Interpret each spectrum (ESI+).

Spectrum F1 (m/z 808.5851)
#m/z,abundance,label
146.9800,33,C2H5NaO4P+
184.0716,100,
185.0742,4,
603.5341,11,
604.5401,6,
625.5182,28,
626.5214,11,
749.5092,26,
750.5128,12,
808.5846,48,precursor
Call: Tentative composition C44H84NNaO8P+. Likely class: Glycerophospholipids. This scan alone may not settle the call. (p = 0.88). tR 10.0 min.

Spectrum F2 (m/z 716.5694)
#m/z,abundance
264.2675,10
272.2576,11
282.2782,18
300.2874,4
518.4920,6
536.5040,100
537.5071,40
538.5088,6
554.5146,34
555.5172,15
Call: The ion is C40H78NO9+. tR 10.1 min.

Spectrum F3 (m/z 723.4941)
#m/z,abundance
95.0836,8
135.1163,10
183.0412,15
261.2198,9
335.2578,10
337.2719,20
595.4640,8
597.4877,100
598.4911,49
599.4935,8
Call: C41H72O8P+; most likely C41H71O8P as [M+H]+. No structure assigned. tR 10.3 min.

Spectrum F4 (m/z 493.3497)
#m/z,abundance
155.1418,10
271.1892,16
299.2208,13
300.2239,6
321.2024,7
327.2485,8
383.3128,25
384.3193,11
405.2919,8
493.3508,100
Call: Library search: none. Tentative formulas, best first: C27H50NaO6+ 0.11. tR 10.3 min.

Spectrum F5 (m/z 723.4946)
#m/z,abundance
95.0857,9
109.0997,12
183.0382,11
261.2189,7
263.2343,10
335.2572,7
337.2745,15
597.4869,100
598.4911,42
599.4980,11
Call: C41H72O8P+; most likely C41H71O8P as [M+H]+. No structure assigned. tR 10.3 min.

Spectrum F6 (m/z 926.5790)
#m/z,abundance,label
184.0732,18,C12H10NO+
188.0886,5,
220.0366,9,
304.0793,5,C15H14NO6+
324.9989,8,
623.5037,100,C34H71O9+
624.5081,49,
625.5095,10,
842.5335,6,
843.5374,6,
Call: [M+H]+ of C49H84NO13P; a weak lead is CCC=CCC=CCC=CCC=CCC=CCC=CCCC(=O)OC(COC(=O)CCCCCCCCCCCCCCC)COP(=O)(O)OCCNCC1(O)OCC(O)C(O)C1O or something close to it. (p = 0.55). tR 10.4 min.
Structure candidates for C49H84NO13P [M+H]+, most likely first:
55% CCC=CCC=CCC=CCC=CCC=CCC=CCCC(=O)OC(COC(=O)CCCCCCCCCCCCCCC)COP(=O)(O)OCCNCC1(O)OCC(O)C(O)C1O
45% other

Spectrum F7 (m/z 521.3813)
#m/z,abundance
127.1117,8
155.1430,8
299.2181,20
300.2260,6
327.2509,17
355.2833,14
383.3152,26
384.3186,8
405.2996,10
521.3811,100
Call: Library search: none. Formula: undetermined. tR 10.7 min.

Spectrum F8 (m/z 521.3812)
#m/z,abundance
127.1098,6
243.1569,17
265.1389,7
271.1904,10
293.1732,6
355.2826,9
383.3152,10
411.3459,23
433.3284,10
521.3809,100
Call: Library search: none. Formula: undetermined. tR 10.8 min.

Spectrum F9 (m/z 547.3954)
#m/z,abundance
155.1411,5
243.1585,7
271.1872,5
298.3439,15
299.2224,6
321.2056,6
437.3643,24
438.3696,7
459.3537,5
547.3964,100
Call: The ion is C31H56NaO6+. Another ion of the same compound would help confirm this. tR 10.8 min.

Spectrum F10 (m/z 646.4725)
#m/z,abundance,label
291.1899,26,
293.2053,12,
319.2237,20,
327.2477,10,
417.2665,12,C22H43O3P2+
533.4194,9,C30H63O3P2+
557.4170,37,C32H63O3P2+ loss of C3H7NO2
559.4375,10,C32H65O3P2+ loss of C3H5NO2
643.4401,10,
646.4747,100,
Call: Tentative composition C35H70NO5P2+. (p = 0.53). tR 10.9 min.

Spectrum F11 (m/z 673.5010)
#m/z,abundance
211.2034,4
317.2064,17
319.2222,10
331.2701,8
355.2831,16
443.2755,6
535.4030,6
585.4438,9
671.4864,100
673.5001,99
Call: Tentative composition C39H70NaO7+. This scan alone may not settle the call. tR 11.0 min.

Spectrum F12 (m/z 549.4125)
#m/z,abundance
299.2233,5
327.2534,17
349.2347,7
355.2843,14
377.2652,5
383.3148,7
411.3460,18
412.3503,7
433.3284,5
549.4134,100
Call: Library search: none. Formula: undetermined. tR 11.2 min.

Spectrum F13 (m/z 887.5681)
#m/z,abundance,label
549.2499,10,
591.2612,100,
592.2639,43,
593.2607,9,C36H37N2O6+
608.2609,20,C35H36N4O6+•
609.2693,50,C35H37N4O6+
610.2747,24,
611.2794,8,
869.5659,13,
887.5715,40,
Call: Tentative composition C55H75N4O6+. This spectrum alone may not be enough to confirm it. (p = 0.70). tR 11.3 min.
Structure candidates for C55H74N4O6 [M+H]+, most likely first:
12% Bacteriochlorophyll B, CC=C1c2cc3[nH]c4c(c3C)C(=O)C(C(=O)OC)c4c3nc(cc4[nH]c(cc(n2)C1C)c(C(C)=O)c4C)C(C)C3CCC(=O)OCC=C(C)CCCC(C)CCCC(C)CCCC(C)C
4% C=Cc1c2[nH]c(c1C)C=C1NC(=C3c4[nH]c(c(C)c4C(=O)C3C(=O)OC)C=c3[nH]c(c(C=O)c3CC)=C2)C(CCC(=O)OCC=C(C)CCCC(C)CCCC(C)CCCC(C)C)C1C
84% other

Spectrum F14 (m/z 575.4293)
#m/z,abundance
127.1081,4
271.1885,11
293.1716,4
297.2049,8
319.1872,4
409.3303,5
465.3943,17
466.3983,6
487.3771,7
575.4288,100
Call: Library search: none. Formula: undetermined. tR 11.3 min.

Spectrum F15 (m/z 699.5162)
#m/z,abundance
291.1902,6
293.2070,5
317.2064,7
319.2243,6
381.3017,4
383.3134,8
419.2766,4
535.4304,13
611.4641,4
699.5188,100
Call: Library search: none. Tentative formulas, best first: C41H72NaO7+ 0.26. tR 11.4 min.

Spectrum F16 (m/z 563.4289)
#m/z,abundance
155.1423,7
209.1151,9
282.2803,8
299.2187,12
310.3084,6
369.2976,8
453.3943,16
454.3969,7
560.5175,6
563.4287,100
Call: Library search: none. Formula: undetermined. Low-mass fragments fit 155.1423 C10H19O+. tR 11.5 min.

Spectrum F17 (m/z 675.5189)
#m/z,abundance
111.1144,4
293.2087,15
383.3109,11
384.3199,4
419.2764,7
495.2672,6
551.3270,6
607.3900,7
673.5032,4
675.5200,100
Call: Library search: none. Tentative formulas, best first: C41H71O7+ 0.20. tR 11.8 min.

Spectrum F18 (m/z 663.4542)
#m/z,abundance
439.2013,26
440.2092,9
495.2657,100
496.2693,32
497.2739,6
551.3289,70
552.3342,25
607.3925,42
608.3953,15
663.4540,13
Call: The ion is C42H64O4P+. tR 11.8 min.

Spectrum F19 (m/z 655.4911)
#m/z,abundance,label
183.1726,6,C12H23O+
355.2807,8,
429.2931,8,
455.3110,7,C27H44NaO4+
517.4338,12,
545.4581,6,
589.4780,10,
590.4814,6,
591.4570,7,
655.4896,100,precursor
Call: C39H68NaO6+; most likely C39H68O6 as [M+Na]+. No structure assigned. This scan alone may not settle the call. (p = 0.74). tR 11.9 min.

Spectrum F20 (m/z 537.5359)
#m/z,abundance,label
281.2941,17,C18H37N2+
282.2780,100,C18H36NO+
283.2805,19,
299.3048,22,C18H39N2O+
300.3068,4,
537.5373,3,
Call: [M+H]+ of C34H68N2O2; a weak lead is N-[2-(hexadecanoylamino)ethyl]hexadecanamide, CCCCCCCCCCCCCCCC(=O)NCCNC(=O)CCCCCCCCCCCCCCC or something close to it. (p = 0.68). tR 12.0 min.
Structure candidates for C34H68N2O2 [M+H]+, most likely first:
68% N-[2-(hexadecanoylamino)ethyl]hexadecanamide, CCCCCCCCCCCCCCCC(=O)NCCNC(=O)CCCCCCCCCCCCCCC
32% other

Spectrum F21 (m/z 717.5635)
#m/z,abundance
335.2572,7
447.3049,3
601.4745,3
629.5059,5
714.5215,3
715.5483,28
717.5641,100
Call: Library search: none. Tentative formulas, best first: C44H77O7+ 0.40. tR 12.1 min.

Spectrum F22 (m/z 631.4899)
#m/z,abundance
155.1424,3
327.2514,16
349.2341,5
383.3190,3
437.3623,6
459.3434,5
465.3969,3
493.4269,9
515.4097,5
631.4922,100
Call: Tentative composition C39H67O6+. This scan alone may not settle the call. tR 12.4 min.

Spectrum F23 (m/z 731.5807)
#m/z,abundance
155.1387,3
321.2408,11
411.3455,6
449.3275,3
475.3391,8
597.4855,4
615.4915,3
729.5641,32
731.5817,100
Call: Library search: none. Tentative formulas, best first: C45H79O7+ 0.73. Top candidate: [M+H]+ of C45H78O7. Assuming C45H79O7+: fragment formulas: 615.4915 C39H67O5+, 597.4855 C39H65O4+, 475.3391 C29H47O5+, 411.3455 C25H47O4+, 321.2408 C20H33O3+. tR 12.8 min.

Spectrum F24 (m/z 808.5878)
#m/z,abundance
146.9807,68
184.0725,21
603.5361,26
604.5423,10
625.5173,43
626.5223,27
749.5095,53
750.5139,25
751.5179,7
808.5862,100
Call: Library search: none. Formula: undetermined. Losses from the precursor: C3H9N to 749.5095. tR 13.2 min.

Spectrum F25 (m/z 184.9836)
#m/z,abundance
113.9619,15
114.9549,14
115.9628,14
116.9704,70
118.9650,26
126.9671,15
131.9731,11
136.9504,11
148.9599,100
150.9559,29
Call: Likely inorganic or metal-containing ion. (p = 0.80). tR 13.3 min.

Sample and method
Source given for the study: food metagenome
Instrument: maXis
Food source: complex
Material: Pandoro
Method: C18 reverse phase UHPLC, maXis Impact HD, ESI positive, LC-MS/MS
Extract: ethanol-water (19:1)
Data set: GFOP - Food - Italy - Italy plate1
